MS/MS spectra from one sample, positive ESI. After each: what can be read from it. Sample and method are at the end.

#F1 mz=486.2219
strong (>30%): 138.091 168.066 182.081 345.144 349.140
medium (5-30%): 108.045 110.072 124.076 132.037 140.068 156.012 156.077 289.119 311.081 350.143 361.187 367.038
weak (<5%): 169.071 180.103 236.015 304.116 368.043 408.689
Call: Small ions: 168.066 C8H10NO3+, 156.077 C6H10N3O2+, 138.091 C8H12NO+, 124.076 C7H10NO+, 110.072 C5H8N3+, 108.045 C6H6NO+. No formula scored well. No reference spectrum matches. Elutes at 3.6 min.

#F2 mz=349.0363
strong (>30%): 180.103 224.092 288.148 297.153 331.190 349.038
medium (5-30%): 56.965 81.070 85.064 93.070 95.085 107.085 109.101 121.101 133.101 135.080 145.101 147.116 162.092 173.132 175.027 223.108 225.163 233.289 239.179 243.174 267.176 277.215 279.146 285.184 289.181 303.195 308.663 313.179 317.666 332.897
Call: [M+K]+ of C12H14N4O4S, probably Sulfadimethoxine, COc1cc(NS(=O)(=O)c2ccc(N)cc2)nc(OC)n1. Another ion of the same compound would help confirm this. Elutes at 3.6 min.
Annotated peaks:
349.038 = precursor
224.092 = C11H14NO4+ (CKN3S lost)
180.103 = C10H14NO2+ (C2KN3O2S lost)
175.027 = C7H8KN2O+ (C5H6N2O3S lost)
162.092 = C10H12NO+ (C2H2KN3O3S lost)
135.080 = C9H11O+
133.101 = C10H13+
121.101 = C9H13+
109.101 = C8H13+
107.085 = C8H11+
95.085 = C7H11+
93.070 = C7H9+
85.064 = C5H9O+
81.070 = C6H9+

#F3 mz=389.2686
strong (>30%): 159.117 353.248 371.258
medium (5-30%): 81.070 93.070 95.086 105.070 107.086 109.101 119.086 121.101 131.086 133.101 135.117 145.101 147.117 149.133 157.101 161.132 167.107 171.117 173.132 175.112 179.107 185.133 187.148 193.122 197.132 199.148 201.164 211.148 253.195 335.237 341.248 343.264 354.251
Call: [M+H-2H2O]+ of C24H40O6; probably CC(CCC(=O)O)C1CCC2C3C(O)C(O)C4CC(O)CCC4(C)C3CC(O)C12C or a near isomer. Likely class: Steroids and steroid derivatives. Elutes at 3.6 min.
Structure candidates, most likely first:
3beta,7alpha,12alpha-Trihydroxychol-5-en-24-oic Acid, CC(CCC(=O)O)C1CCC2C3C(O)C=C4CC(O)CCC4(C)C3CC(O)C12C as [M+H-H2O]+ (0.11)
CC(CCC(=O)O)C1CCC2C3C(O)C(O)C4CC(O)CCC4(C)C3CC(O)C12C as [M+H-2H2O]+ (0.05)
CC(CCC(=O)O)C1CCC2C3C(=O)C(O)C4CC(O)CCC4(C)C3CCC12C as [M+H-H2O]+ (0.04)
not listed (0.80)
Annotated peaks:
371.258 = C24H35O3+ (H2O lost)
353.248 = C24H33O2+ (2 H2O lost)
343.264 = C23H35O2+ (CH2O2 lost)
341.248 = C23H33O2+ (CH4O2 lost)
335.237 = C24H31O+ (3 H2O lost)
253.195 = C19H25+ (C5H12O4 lost)
211.148 = C16H19+ (C8H18O4 lost)
201.164 = C15H21+ (C9H16O4 lost)
199.148 = C15H19+ (C9H18O4 lost)
197.132 = C15H17+ (C9H20O4 lost)
193.122 = C12H17O2+ (C12H20O2 lost)
187.148 = C14H19+
185.133 = C14H17+
179.107 = C11H15O2+
175.112 = C12H15O+
173.132 = C13H17+
171.117 = C13H15+
167.107 = C10H15O2+
161.132 = C12H17+
159.117 = C12H15+
157.101 = C12H13+
149.133 = C11H17+
147.117 = C11H15+
145.101 = C11H13+
135.117 = C10H15+
133.101 = C10H13+
131.086 = C10H11+
121.101 = C9H13+
119.086 = C9H11+
109.101 = C8H13+
107.086 = C8H11+
105.070 = C8H9+
95.086 = C7H11+
93.070 = C7H9+
81.070 = C6H9+

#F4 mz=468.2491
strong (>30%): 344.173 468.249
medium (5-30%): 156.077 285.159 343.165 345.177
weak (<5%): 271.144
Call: Tentative formulas, best first: C26H34N3O5+ 0.84. The first would be C26H33N3O5 as [M+H]+. If C26H34N3O5+: assigned ions: 343.165 C19H23N2O4+, 285.159 C17H21N2O2+, 271.144 C16H19N2O2+, 156.077 C6H10N3O2+. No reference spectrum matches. Elutes at 3.6 min.

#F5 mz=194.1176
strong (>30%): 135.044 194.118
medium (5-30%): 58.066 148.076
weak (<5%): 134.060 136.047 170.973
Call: [M]+ of C11H16NO2; best candidate, uncertain: (4-carboxyphenyl)methyl-trimethylazanium, C[N+](C)(C)Cc1ccc(C(=O)O)cc1. Elutes at 3.5 min.
Structure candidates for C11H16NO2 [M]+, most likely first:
(4-carboxyphenyl)methyl-trimethylazanium, C[N+](C)(C)Cc1ccc(C(=O)O)cc1 (0.56)
(3-carboxyphenyl)methyl-trimethylazanium, C[N+](C)(C)Cc1cccc(C(=O)O)c1 (0.06)
not listed (0.38)
Annotated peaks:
194.118 = precursor
148.076 = C9H10NO+ (C2H6O lost)
135.044 = C8H7O2+ (C3H9N lost)
134.060 = C8H8NO+ (C3H8O lost)
58.066 = C3H8N+ (C8H8O2 lost)

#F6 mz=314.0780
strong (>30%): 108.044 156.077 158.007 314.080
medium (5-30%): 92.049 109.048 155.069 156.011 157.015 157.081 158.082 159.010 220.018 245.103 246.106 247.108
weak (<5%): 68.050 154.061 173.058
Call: Small ions: 156.077 C6H10N3O2+, 108.044 C6H6NO+, 92.049 C6H6N+. No formula scored well. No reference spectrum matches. Elutes at 3.6 min.

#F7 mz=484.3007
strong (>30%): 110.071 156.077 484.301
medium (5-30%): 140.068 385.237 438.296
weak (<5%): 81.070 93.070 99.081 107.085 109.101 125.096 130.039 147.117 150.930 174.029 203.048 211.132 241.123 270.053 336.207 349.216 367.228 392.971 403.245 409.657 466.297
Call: C24H42N3O7+; most likely C24H41N3O7 as [M+H]+. No structure assigned. This scan alone may not settle the call. Elutes at 3.7 min.
Annotated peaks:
484.301 = precursor
438.296 = C23H40N3O5+ (CH2O2 lost)
403.245 = C19H35N2O7+ (C5H7N lost)
385.237 = C22H31N3O3+•
349.216 = C22H27N3O+•
336.207 = C21H26N3O+ (C3H16O6 lost)
241.123 = C16H17O2+
156.077 = C6H10N3O2+
147.117 = C11H15+
130.039 = C7H4N3+
125.096 = C8H13O+
110.071 = C5H8N3+
109.101 = C8H13+
107.085 = C8H11+
99.081 = C6H11O+
93.070 = C7H9+
81.070 = C6H9+

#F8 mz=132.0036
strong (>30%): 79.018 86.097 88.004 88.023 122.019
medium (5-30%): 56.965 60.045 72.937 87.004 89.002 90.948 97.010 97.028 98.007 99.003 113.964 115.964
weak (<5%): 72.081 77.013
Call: No formula scored well. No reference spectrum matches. Elutes at 3.5 min.

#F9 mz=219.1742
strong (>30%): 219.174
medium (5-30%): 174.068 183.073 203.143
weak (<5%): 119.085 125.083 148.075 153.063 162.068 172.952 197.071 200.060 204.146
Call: Tentative composition C15H23O+. May be an in-source fragment. Elutes at 3.6 min.

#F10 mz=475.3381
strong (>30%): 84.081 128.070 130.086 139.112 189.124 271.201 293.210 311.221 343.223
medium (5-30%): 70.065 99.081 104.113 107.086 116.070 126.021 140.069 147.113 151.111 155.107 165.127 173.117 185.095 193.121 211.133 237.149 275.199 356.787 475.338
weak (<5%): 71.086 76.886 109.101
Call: Tentative composition C24H47N2O7+. Elutes at 3.6 min.
Annotated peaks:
475.338 = precursor
343.223 = C17H31N2O5+ (C7H16O2 lost)
311.221 = C18H31O4+ (C6H16N2O3 lost)
271.201 = C14H27N2O3+
237.149 = C14H21O3+
211.133 = C12H19O3+
173.117 = C9H17O3+
165.127 = C11H17O+
155.107 = C9H15O2+
147.113 = C6H15N2O2+
139.112 = C9H15O+
130.086 = C6H12NO2+
128.070 = C6H10NO2+
116.070 = C5H10NO2+
109.101 = C8H13+
107.086 = C8H11+
99.081 = C6H11O+
84.081 = C5H10N+
71.086 = C5H11+
70.065 = C4H8N+

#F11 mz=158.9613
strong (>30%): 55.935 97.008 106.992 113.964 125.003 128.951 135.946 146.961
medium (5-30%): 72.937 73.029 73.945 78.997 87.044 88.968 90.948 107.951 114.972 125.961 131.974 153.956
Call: Likely inorganic or metal-containing ion. Elutes at 3.7 min.

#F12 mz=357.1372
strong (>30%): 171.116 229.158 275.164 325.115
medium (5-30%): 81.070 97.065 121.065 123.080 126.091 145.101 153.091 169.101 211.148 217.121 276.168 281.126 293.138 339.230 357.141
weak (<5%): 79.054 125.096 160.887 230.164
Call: Small ions: 169.101 C13H13+, 153.091 C9H13O2+, 145.101 C11H13+, 123.080 C8H11O+, 121.065 C8H9O+, 97.065 C6H9O+, 81.070 C6H9+. No formula scored well. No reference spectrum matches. Elutes at 3.6 min.

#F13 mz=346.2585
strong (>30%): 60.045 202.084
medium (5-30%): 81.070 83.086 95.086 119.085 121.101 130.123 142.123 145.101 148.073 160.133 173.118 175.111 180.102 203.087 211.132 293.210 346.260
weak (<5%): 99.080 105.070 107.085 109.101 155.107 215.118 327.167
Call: Tentative composition C18H36NO5+. This scan alone may not settle the call. Elutes at 3.7 min.
Annotated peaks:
346.260 = precursor
293.210 = C18H29O3+ (2 H2O + NH3 lost)
180.102 = C10H14NO2+ (C8H22O3 lost)
175.111 = C12H15O+ (C6H21NO4 lost)
173.118 = C9H17O3+ (C9H19NO2 lost)
160.133 = C8H18NO2+ (C10H18O3 lost)
155.107 = C9H15O2+ (C9H21NO3 lost)
145.101 = C11H13+
121.101 = C9H13+
119.085 = C9H11+
109.101 = C8H13+
107.085 = C8H11+
105.070 = C8H9+
99.080 = C6H11O+
95.086 = C7H11+
83.086 = C6H11+
81.070 = C6H9+

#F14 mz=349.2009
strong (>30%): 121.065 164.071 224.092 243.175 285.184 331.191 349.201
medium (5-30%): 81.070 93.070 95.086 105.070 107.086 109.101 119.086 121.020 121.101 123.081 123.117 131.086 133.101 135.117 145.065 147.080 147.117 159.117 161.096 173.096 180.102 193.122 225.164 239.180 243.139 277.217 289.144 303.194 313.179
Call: C20H29O5+; most likely C20H28O5 as [M+H]+. No structure assigned. Elutes at 3.5 min.
Annotated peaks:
349.201 = precursor
331.191 = C20H27O4+ (H2O lost)
313.179 = C20H25O3+ (2 H2O lost)
289.144 = C17H21O4+ (C3H8O lost)
285.184 = C19H25O2+ (CH2O2 + H2O lost)
277.217 = C18H29O2+ (C2O3 lost)
243.175 = C17H23O+ (C3H6O4 lost)
239.180 = C18H23+ (C2H6O5 lost)
225.164 = C17H21+ (C3H8O5 lost)
193.122 = C12H17O2+ (C8H12O3 lost)
173.096 = C12H13O+ (C8H16O4 lost)
161.096 = C11H13O+ (C9H16O4 lost)
159.117 = C12H15+ (C8H14O5 lost)
147.117 = C11H15+
147.080 = C10H11O+
145.065 = C10H9O+
135.117 = C10H15+
133.101 = C10H13+
131.086 = C10H11+
123.117 = C9H15+
123.081 = C8H11O+
121.101 = C9H13+
121.065 = C8H9O+
119.086 = C9H11+
109.101 = C8H13+
107.086 = C8H11+
105.070 = C8H9+
95.086 = C7H11+
93.070 = C7H9+
81.070 = C6H9+

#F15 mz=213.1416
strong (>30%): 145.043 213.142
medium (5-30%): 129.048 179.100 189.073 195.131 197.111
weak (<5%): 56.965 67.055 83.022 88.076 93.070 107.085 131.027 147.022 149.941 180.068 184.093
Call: Losses from the precursor: H2O to 195.131. Small ions: 93.070 C7H9+. No formula scored well. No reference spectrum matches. Elutes at 3.6 min.

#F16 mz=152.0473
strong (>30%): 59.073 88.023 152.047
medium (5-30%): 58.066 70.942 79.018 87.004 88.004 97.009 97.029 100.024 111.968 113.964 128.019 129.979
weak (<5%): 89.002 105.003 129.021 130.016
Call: Tentative composition C6H11KNO+. Another ion of the same compound would help confirm this. Much of the strong signal is not assigned to this ion. Elutes at 3.6 min.

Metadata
Species: Mus musculus
Acquired on: Q Exactive
Preparation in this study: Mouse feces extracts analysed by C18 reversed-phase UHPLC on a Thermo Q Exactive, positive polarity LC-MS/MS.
Run details: medium: low-fat diet; material: feces; genotype: wild type
Study: SEED - Fpr1
